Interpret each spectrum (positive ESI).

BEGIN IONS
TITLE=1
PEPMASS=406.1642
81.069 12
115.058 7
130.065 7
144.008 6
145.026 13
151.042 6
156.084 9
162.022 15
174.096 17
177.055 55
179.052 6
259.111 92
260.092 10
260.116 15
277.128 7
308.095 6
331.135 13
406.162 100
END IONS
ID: Ion formula probably C24H24NO5+. A better scan would help confirm this. RT = 1.6 min.
Fragment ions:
- 406.162 C24H24NO5+ precursor
- 260.092 C14H14NO4+
- 259.111 C19H15O+
- 177.055 C10H9O3+
- 130.065 C9H8N+
- 81.069 C6H9+

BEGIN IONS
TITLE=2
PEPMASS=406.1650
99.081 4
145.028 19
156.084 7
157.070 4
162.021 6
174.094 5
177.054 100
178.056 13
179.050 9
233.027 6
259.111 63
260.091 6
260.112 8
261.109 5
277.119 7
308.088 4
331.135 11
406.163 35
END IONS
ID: Ion formula probably C24H24NO5+. A better scan would help confirm this. RT = 1.7 min.
Fragment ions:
- 406.163 C24H24NO5+ precursor
- 331.135 C22H19O3+
- 277.119 C19H17O2+
- 261.109 C15H17O4+
- 260.091 C14H14NO4+
- 259.111 C19H15O+
- 179.050 C13H7O+
- 177.054 C10H9O3+
- 145.028 C9H5O2+
- 99.081 C6H11O+

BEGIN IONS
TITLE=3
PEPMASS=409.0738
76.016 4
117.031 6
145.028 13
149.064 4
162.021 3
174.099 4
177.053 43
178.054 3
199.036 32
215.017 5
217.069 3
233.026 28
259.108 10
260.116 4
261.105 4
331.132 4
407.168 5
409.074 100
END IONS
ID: Likely O-Feruloylgalactaric acid, COc1cc(C=CC(=O)OC(C(=O)O)C(O)C(O)C(O)C(=O)O)ccc1O (C16H18O11, [M+Na]+). Likely class: Organooxygen compounds. RT = 1.7 min.
Fragment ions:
- 409.074 C16H18NaO11+ precursor
- 199.036 C10H8NaO3+
- 177.053 C10H9O3+ feruloyl acylium
- 145.028 C9H5O2+
Candidates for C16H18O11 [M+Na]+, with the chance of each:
- O-Feruloylgalactaric acid, COc1cc(C=CC(=O)OC(C(=O)O)C(O)C(O)C(O)C(=O)O)ccc1O, p=81%
- something else, p=19%

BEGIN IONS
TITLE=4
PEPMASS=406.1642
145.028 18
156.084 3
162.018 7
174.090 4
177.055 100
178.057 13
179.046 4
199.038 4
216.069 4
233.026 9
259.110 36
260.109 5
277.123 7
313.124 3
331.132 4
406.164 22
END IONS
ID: Ion formula probably C24H24NO5+. A better scan would help confirm this. RT = 1.7 min.
Fragment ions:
- 406.164 C24H24NO5+ precursor
- 277.123 C19H17O2+
- 259.110 C19H15O+
- 177.055 C10H9O3+
- 145.028 C9H5O2+

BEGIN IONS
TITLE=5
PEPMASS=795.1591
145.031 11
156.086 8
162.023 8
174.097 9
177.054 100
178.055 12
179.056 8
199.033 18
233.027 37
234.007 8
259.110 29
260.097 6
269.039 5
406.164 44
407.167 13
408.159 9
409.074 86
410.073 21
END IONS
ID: Likely O-Feruloylgalactaric acid, COc1cc(C=CC(=O)OC(C(=O)O)C(O)C(O)C(O)C(=O)O)ccc1O (C16H18O11, [2M+Na]+). Likely class: Organooxygen compounds. This ion alone may not settle the call. RT = 1.7 min.
Fragment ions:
- 177.054 C10H9O3+ feruloyl acylium

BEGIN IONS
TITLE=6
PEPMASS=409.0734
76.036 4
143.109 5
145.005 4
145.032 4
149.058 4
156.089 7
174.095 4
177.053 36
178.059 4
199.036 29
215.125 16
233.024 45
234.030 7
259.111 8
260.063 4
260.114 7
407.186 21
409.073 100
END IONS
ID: Ion formula probably C16H18NaO11+. RT = 1.7 min.
Fragment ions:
- 409.073 C16H18NaO11+ precursor
- 199.036 C10H8NaO3+
- 149.058 C9H9O2+
Candidates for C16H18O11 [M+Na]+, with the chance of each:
- O-Feruloylgalactaric acid, COc1cc(C=CC(=O)OC(C(=O)O)C(O)C(O)C(O)C(=O)O)ccc1O, p=19%
- something else, p=81%

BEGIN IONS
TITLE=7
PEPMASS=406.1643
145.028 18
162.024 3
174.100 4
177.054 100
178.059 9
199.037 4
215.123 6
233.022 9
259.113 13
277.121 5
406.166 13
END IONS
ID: Ion formula probably C24H24NO5+. A better scan would help confirm this. RT = 1.7 min.
Fragment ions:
- 406.166 C24H24NO5+ precursor
- 277.121 C19H17O2+
- 259.113 C19H15O+
- 177.054 C10H9O3+
- 145.028 C9H5O2+

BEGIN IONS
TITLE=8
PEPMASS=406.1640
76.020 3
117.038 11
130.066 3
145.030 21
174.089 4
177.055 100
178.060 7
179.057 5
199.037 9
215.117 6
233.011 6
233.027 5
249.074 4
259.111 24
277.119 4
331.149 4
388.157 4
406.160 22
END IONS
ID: Ion formula probably C24H24NO5+. A better scan would help confirm this. RT = 1.8 min.
Fragment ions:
- 406.160 C24H24NO5+ precursor
- 259.111 C19H15O+
- 199.037 C12H7O3+
- 177.055 C10H9O3+

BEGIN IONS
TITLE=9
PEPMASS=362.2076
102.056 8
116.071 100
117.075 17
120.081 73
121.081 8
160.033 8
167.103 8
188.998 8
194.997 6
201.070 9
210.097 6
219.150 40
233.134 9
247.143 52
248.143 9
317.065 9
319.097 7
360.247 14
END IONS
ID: Likely formula C19H27N3O4 ([M+H]+, ion C19H28N3O4+). Likely class: Carboxylic acids and derivatives. RT = 1.8 min.
Fragment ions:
- 248.143 C18H18N+
- 247.143 C14H19N2O2+
- 219.150 C13H19N2O+
- 201.070 C16H9+
- 167.103 C5H15N2O4+
- 120.081 C8H10N+
- 116.071 C5H10NO2+
- 102.056 C4H8NO2+
Candidates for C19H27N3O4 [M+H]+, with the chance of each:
- Phe-Val-Pro, CC(C)C(NC(=O)C(N)Cc1ccccc1)C(=O)N1CCCC1C(=O)O, p=21%
- Val-Phe-Pro, CC(C)C(N)C(=O)NC(Cc1ccccc1)C(=O)N1CCCC1C(=O)O, p=14%
- CCCC(N)C(=O)NC(Cc1ccccc1)C(=O)N1CCCC1C(=O)O (in silico), p=4%
- CCCC(NC(=O)C(N)Cc1ccccc1)C(=O)N1CCCC1C(=O)O (in silico), p=4%
- something else, p=57%

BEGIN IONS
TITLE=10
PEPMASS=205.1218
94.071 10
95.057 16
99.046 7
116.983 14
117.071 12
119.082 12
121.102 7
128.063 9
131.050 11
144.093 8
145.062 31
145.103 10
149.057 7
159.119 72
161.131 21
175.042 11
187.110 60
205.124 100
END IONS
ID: Composition C13H17O2+; not identified further. RT = 1.9 min

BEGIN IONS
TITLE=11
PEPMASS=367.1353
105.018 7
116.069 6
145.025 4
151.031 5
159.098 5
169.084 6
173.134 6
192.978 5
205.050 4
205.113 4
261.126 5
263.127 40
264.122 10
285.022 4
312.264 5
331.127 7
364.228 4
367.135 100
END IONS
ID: Ion formula probably C16H24NaO8+. A better scan would help confirm this. RT = 1.9 min

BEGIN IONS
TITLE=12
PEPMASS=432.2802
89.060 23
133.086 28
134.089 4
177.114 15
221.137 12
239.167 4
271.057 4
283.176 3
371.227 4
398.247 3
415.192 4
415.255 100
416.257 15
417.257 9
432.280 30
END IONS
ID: Likely Nonaethylene glycol, OCCOCCOCCOCCOCCOCCOCCOCCOCCO (C18H38O10, [M+NH4]+). Likely class: Organooxygen compounds. RT = 2.0 min.
Fragment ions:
- 432.280 C18H42NO10+ precursor
- 415.255 C18H39O10+
- 371.227 C16H35O9+
- 221.137 C10H21O5+
- 133.086 C6H13O3+
- 89.060 C4H9O2+
Candidates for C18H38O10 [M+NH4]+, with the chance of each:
- Nonaethylene glycol, OCCOCCOCCOCCOCCOCCOCCOCCOCCO, p=85%
- something else, p=15%

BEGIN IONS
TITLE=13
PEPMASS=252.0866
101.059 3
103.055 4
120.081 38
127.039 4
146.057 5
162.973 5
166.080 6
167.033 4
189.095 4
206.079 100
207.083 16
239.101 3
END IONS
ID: Likely formula C12H13NO5 ([M+H]+, ion C12H14NO5+). RT = 2.0 min.
Fragment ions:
- 206.079 C11H12NO3+
- 167.033 C8H7O4+
- 127.039 C6H7O3+
- 120.081 C8H10N+

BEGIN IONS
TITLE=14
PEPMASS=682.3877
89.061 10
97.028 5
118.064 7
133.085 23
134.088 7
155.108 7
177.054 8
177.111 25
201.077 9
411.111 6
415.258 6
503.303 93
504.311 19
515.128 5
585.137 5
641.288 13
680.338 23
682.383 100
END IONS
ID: Composition C28H60NO17+; not identified further. Likely class: Organooxygen compounds. A better scan would help confirm this. RT = 2.1 min.
Fragment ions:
- 682.383 C28H60NO17+ precursor
- 504.311 C25H46NO9+
- 503.303 C22H47O12+
- 177.111 C8H17O4+
- 177.054 C10H9O3+
- 133.085 C6H13O3+
- 97.028 C5H5O2+

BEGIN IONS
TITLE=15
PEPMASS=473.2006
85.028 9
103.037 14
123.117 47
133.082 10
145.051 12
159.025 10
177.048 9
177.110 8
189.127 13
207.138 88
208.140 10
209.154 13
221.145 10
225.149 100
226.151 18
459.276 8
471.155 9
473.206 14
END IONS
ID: Ion formula probably C22H33O11+. RT = 2.2 min.
Fragment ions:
- 225.149 C13H21O3+
- 209.154 C13H21O2+
- 207.138 C13H19O2+
- 189.127 C13H17O+
- 177.110 C8H17O4+
- 123.117 C9H15+
- 103.037 C4H7O3+
- 85.028 C4H5O2+

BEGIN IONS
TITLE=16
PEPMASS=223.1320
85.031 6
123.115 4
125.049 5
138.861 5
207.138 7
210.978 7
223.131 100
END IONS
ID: Ion formula probably C13H19O3+. This spectrum alone may not be enough to confirm it. RT = 2.2 min

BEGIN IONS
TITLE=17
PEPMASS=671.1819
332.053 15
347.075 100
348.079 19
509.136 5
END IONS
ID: Likely formula C29H34O18 ([M+H]+, ion C29H35O18+). Likely class: Flavonoids. RT = 2.3 min.
Fragment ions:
- 347.075 C17H15O8+
Candidates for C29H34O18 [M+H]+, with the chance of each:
- COc1cc(-c2oc3cc(O)c(OC)c(O)c3c(=O)c2OC2OC(COC3OC(CO)C(O)C(O)C3O)C(O)C(O)C2O)ccc1O, p=8%
- Limocitrin 3-O-sophoroside, COc1cc(-c2oc3c(OC)c(O)cc(O)c3c(=O)c2OC2OC(CO)C(O)C(O)C2OC2OC(CO)C(O)C(O)C2O)ccc1O, p=3%
- COc1cc(-c2oc3c(OC)c(O)cc(O)c3c(=O)c2OC2OC(COC3OC(CO)C(O)C(O)C3O)C(O)C(O)C2O)ccc1O (in silico), p=3%
- something else, p=86%

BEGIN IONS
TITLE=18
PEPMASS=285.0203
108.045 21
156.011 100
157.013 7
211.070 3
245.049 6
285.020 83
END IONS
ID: [M+H]+ of C10H9ClN4O2S: Sulfachloropyridazine, Nc1ccc(S(=O)(=O)Nc2ccc(Cl)nn2)cc1, or an isomer much like it. Likely class: Benzene and substituted derivatives. A better scan would help confirm this. RT = 2.3 min.
Fragment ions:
- 285.020 C10H10ClN4O2S+ precursor
- 156.011 C6H6NO2S+
- 108.045 C6H6NO+
Candidates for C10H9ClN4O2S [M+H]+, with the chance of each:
- Sulfachloropyridazine, Nc1ccc(S(=O)(=O)Nc2ccc(Cl)nn2)cc1, p=35%
- Sulfaclozine, Nc1ccc(S(=O)(=O)Nc2cncc(Cl)n2)cc1, p=15%
- something else, p=50%

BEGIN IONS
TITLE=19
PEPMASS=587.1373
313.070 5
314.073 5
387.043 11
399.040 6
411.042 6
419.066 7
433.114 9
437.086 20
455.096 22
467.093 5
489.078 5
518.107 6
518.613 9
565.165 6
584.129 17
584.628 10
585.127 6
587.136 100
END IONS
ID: Ion formula probably C26H28NaO14+. RT = 2.3 min.
Fragment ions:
- 587.136 C26H28NaO14+ precursor
- 433.114 C21H21O10+

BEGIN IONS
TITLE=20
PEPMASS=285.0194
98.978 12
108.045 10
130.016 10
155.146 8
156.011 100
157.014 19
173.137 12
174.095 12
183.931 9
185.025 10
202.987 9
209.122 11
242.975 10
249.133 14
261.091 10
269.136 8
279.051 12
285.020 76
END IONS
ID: Tentatively Sulfaclozine, Nc1ccc(S(=O)(=O)Nc2cncc(Cl)n2)cc1 or a related isomer (C10H9ClN4O2S, [M+H]+). Likely class: Benzene and substituted derivatives. RT = 2.3 min.
Fragment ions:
- 285.020 C10H10ClN4O2S+ precursor
- 242.975 C7H4ClN4O2S+
- 156.011 C6H6NO2S+
- 130.016 C4H5ClN3+
- 108.045 C6H6NO+
Candidates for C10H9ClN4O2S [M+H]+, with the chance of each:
- Sulfachloropyridazine, Nc1ccc(S(=O)(=O)Nc2ccc(Cl)nn2)cc1, p=30%
- Sulfaclozine, Nc1ccc(S(=O)(=O)Nc2cncc(Cl)n2)cc1, p=30%
- something else, p=40%

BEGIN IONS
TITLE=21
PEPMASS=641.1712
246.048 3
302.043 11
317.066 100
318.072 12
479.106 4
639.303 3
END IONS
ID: Tentatively Isorhamnetin 3-gentiobioside, COc1cc(-c2oc3cc(O)cc(O)c3c(=O)c2OC2OC(COC3OC(CO)C(O)C(O)C3O)C(O)C(O)C2O)ccc1O or a related isomer (C28H32O17, [M+H]+). Likely class: Flavonoids. RT = 2.3 min.
Fragment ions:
- 317.066 C16H13O7+
Candidates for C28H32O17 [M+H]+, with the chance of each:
- Isorhamnetin 3-gentiobioside, COc1cc(-c2oc3cc(O)cc(O)c3c(=O)c2OC2OC(COC3OC(CO)C(O)C(O)C3O)C(O)C(O)C2O)ccc1O, p=33%
- Isorhamnetin 3-sophoroside, COc1cc(-c2oc3cc(O)cc(O)c3c(=O)c2OC2OC(CO)C(O)C(O)C2OC2OC(CO)C(O)C(O)C2O)ccc1O, p=5%
- something else, p=62%

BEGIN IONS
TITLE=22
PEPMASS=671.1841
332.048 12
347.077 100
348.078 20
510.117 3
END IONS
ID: Likely formula C29H34O18 ([M+H]+, ion C29H35O18+). Likely class: Flavonoids. RT = 2.4 min.
Fragment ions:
- 347.077 C17H15O8+
Candidates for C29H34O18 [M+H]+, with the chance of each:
- COc1cc(-c2oc3cc(O)c(OC)c(O)c3c(=O)c2OC2OC(COC3OC(CO)C(O)C(O)C3O)C(O)C(O)C2O)ccc1O, p=8%
- Limocitrin 3-O-sophoroside, COc1cc(-c2oc3c(OC)c(O)cc(O)c3c(=O)c2OC2OC(CO)C(O)C(O)C2OC2OC(CO)C(O)C(O)C2O)ccc1O, p=3%
- COc1cc(-c2oc3c(OC)c(O)cc(O)c3c(=O)c2OC2OC(COC3OC(CO)C(O)C(O)C3O)C(O)C(O)C2O)ccc1O (in silico), p=3%
- something else, p=86%

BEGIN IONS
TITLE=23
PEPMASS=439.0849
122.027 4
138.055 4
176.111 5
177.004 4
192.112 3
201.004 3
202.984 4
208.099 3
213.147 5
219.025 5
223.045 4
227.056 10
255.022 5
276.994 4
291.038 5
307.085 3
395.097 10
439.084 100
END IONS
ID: Composition C17H20NaO12+; not identified further. This ion alone may not settle the call. RT = 2.4 min

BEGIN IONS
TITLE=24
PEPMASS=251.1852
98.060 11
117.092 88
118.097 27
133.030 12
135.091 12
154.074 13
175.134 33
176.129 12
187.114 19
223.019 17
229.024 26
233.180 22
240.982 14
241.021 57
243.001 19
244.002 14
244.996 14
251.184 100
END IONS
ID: Ion formula probably C12H27O5+. A better scan would help confirm this. Much of the strong signal is not assigned to this ion. RT = 2.4 min

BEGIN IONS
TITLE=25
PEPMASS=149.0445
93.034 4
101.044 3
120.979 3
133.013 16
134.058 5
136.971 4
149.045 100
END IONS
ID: Ion formula probably C5H9O5+. A better scan would help confirm this. RT = 2.4 min

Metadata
Organism or sample type: Citrus sinensis
Instrument: maXis 4G
Extract: ethanol (100%)
Material: leaf
Dataset: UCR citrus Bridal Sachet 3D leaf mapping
